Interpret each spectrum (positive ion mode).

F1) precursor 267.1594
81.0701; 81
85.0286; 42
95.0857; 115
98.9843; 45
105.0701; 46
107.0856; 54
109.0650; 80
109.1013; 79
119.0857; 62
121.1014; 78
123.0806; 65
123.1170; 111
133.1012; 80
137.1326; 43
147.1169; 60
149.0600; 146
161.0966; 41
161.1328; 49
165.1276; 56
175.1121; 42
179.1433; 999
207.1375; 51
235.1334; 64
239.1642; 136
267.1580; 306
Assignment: Ion C15H23O4+, likely [M+H]+ of C15H22O4; structure open. Confidence 0.74. Observed at 10.0 min.
Peak formulas, by exact mass: 81.0701 C6H9+ (C9H14O4 lost) | 85.0286 C4H5O2+ (C11H18O2 lost) | 95.0857 C7H11+ (C8H12O4 lost) | 105.0701 C8H9+ (C7H14O4 lost) | 107.0856 C8H11+ (C7H12O4 lost) | 109.0650 C7H9O+ (C8H14O3 lost) | 109.1013 C8H13+ (C7H10O4 lost) | 119.0857 C9H11+ (C6H12O4 lost) | 121.1014 C9H13+ (C6H10O4 lost) | 123.0806 C8H11O+ (C7H12O3 lost) | 123.1170 C9H15+ (C6H8O4 lost) | 133.1012 C10H13+ (C5H10O4 lost) | 137.1326 C10H17+ (C5H6O4 lost) | 147.1169 C11H15+ (C4H8O4 lost) | 149.0600 C9H9O2+ (C6H14O2 lost) | 161.0966 C11H13O+ (C4H10O3 lost) | 161.1328 C12H17+ (C3H6O4 lost) | 165.1276 C11H17O+ (C4H6O3 lost) | 175.1121 C12H15O+ (C3H8O3 lost) | 179.1433 C12H19O+ (C3H4O3 lost) | 207.1375 C13H19O2+ (C2H4O2 lost) | 235.1334 C14H19O3+ (CH4O lost) | 239.1642 C14H23O3+ (CO lost) | 267.1580 C15H23O4+ (precursor)
Chance of each structure for C15H22O4 [M+H]+: 2-(2-butoxyethoxy)ethyl benzoate, CCCCOCCOCCOC(=O)c1ccccc1: 0.26 | other: 0.74

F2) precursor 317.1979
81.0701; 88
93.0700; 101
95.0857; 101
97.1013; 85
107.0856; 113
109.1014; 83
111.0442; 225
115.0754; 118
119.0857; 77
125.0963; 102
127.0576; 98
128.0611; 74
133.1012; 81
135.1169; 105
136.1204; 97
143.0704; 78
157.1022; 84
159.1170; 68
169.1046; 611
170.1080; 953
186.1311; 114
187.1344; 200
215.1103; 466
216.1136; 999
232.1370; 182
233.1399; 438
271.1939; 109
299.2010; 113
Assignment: Best ion formula, uncertain: C16H30NO3S+. The selected precursor is its M+1 isotope peak. Observed at 9.9 min.

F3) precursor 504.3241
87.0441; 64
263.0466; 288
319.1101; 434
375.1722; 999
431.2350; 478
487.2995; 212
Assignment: [M+NH4]+ of C29H43O4P; best candidate, uncertain: CC(C)(C)c1cc2c(c(C(C)(C)C)c1)OP(=O)(O)Oc1c(cc(C(C)(C)C)cc1C(C)(C)C)C2. Confidence 0.63. Observed at 12.3 min.
Peak formulas, by exact mass: 263.0466 C13H12O4P+ | 319.1101 C17H20O4P+ (C12H27N lost) | 375.1722 C21H28O4P+ (C8H19N lost) | 431.2350 C25H36O4P+ (C4H11N lost)
Chance of each structure for C29H43O4P [M+NH4]+: CC(C)(C)c1cc2c(c(C(C)(C)C)c1)OP(=O)(O)Oc1c(cc(C(C)(C)C)cc1C(C)(C)C)C2: 0.63 | other: 0.37

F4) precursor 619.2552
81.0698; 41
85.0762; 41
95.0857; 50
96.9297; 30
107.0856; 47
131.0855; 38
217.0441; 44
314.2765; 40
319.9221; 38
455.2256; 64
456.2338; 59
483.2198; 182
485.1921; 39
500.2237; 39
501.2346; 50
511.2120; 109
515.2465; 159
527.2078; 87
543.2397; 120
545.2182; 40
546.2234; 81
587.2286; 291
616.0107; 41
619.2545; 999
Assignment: Ion C36H35N4O6+, likely [M+H]+ of C36H34N4O6; structure open. This scan alone may not settle the call. Confidence 0.91. Observed at 11.5 min.
Peak formulas, by exact mass: 81.0698 C6H9+ | 85.0762 C4H9N2+ | 95.0857 C7H11+ | 107.0856 C8H11+ | 131.0855 C10H11+ | 455.2256 C33H29NO+• | 456.2338 C33H30NO+ (C3H5N3O5 lost) | 500.2237 C34H30NO3+ (C2H5N3O3 lost) | 515.2465 C35H33NO3+• | 527.2078 C33H27N4O3+ (C3H8O3 lost) | 543.2397 C34H31N4O3+ (C2H4O3 lost) | 545.2182 C33H29N4O4+ (C3H6O2 lost) | 587.2286 C35H31N4O5+ (CH4O lost) | 619.2545 C36H35N4O6+ (precursor)

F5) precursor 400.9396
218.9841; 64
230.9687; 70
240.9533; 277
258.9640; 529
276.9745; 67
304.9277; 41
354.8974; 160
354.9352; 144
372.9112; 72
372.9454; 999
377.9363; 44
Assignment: Reads as inorganic or metal-containing ion. Confidence 0.80. Observed at 0.6 min.

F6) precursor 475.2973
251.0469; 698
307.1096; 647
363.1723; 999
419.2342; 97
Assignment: [M+H]+ of C28H43O4P; best candidate, uncertain: bis(2,4-ditert-butylphenyl) hydrogen phosphate, CC(C)(C)c1ccc(OP(=O)(O)Oc2ccc(C(C)(C)C)cc2C(C)(C)C)c(C(C)(C)C)c1. Likely class: Organic phosphoric acids and derivatives. Confidence 0.59. Observed at 13.1 min.
Peak formulas, by exact mass: 251.0469 C12H12O4P+ | 307.1096 C16H20O4P+ (C12H24 lost) | 363.1723 C20H28O4P+ (C8H16 lost) | 419.2342 C24H36O4P+ (C4H8 lost)
Chance of each structure for C28H43O4P [M+H]+: bis(2,4-ditert-butylphenyl) hydrogen phosphate, CC(C)(C)c1ccc(OP(=O)(O)Oc2ccc(C(C)(C)C)cc2C(C)(C)C)c(C(C)(C)C)c1: 0.59 | other: 0.41

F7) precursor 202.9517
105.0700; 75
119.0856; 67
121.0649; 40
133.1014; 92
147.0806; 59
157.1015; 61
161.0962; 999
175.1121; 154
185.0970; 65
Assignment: No formula scored well. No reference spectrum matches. Observed at 0.3 min.

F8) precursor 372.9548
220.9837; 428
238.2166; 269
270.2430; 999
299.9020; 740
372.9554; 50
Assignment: Ion C13H15Br2N2O+, likely [M+H]+ of C13H14Br2N2O; structure open. Observed at 9.0 min.

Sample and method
Source given for the study: environmental samples
Mass spectrometer: Q Exactive
Material: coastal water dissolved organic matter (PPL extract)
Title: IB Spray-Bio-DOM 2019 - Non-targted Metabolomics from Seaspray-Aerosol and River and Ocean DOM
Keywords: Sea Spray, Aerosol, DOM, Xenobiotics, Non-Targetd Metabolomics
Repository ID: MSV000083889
